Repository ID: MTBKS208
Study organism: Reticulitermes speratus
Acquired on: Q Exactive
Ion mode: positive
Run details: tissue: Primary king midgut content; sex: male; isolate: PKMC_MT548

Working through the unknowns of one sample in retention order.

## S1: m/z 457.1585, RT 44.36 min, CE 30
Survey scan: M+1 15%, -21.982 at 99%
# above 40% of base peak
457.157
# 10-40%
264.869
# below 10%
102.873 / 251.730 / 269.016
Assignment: Tentative composition C21H26N2NaO8+. This ion alone may not settle the call.

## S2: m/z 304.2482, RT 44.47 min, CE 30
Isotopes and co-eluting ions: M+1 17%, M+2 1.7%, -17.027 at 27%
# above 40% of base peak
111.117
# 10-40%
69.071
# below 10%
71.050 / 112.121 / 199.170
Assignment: Fragment formulas: 111.117 C8H15+, 69.071 C5H9+. [M+NH4]+ of C16H30O4, probably 2,2,4-Trimethyl-1,3-pentadienol diisobutyrate, CC(C)C(=O)OCC(C)(C)C(OC(=O)C(C)C)C(C)C. Likely class: Carboxylic acids and derivatives.
Possible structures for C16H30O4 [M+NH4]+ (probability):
  2,2,4-Trimethyl-1,3-pentadienol diisobutyrate, CC(C)C(=O)OCC(C)(C)C(OC(=O)C(C)C)C(C)C (87%)
  (3-butanoyloxy-2,2,4-trimethylpentyl) butanoate, CCCC(=O)OCC(C)(C)C(OC(=O)CCC)C(C)C (4%)
  not listed (9%)

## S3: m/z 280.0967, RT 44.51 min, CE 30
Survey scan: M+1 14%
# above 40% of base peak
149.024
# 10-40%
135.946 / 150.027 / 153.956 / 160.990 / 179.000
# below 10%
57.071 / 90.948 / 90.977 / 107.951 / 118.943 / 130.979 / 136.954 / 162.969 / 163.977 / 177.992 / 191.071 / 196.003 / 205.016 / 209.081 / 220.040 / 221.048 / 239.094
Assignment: Ranked ion formulas (unconfirmed): C17H14NO3+ (score 0.33, explains 30%). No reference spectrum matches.

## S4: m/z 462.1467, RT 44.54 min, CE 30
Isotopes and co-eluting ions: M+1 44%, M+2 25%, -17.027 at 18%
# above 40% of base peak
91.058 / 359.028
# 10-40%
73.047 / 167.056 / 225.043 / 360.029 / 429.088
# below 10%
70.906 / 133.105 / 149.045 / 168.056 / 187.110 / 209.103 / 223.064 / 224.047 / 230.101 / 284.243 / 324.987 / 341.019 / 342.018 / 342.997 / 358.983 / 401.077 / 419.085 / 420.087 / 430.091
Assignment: Likely siloxane background ion.

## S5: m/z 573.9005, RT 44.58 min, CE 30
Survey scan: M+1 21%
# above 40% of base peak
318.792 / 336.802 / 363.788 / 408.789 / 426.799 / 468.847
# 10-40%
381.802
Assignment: Likely inorganic or metal-containing ion.

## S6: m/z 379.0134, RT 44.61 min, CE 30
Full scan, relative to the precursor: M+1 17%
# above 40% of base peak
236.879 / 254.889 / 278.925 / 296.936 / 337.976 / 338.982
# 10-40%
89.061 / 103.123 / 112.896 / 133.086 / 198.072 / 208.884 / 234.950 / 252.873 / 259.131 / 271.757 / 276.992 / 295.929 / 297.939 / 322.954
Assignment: Likely inorganic or metal-containing ion.

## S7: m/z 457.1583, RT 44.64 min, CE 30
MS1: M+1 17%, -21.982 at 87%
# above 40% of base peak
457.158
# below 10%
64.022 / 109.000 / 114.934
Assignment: Tentative composition C21H26N2NaO8+. This ion alone may not settle the call.

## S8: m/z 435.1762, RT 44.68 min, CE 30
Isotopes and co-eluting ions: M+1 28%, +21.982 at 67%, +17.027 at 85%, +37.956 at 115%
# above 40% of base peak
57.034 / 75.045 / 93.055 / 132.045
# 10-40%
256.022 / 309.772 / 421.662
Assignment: Main product ions: 132.045 C8H6NO+, 93.055 C3H9O3+, 75.045 C3H7O2+, 57.034 C3H5O+. Tentative composition C21H27N2O8+.
Possible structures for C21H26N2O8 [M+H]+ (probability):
  O=C(Nc1ccc(Cc2ccc(NC(=O)OCC(O)CO)cc2)cc1)OCC(O)CO (in silico) (18%)
  not listed (82%)
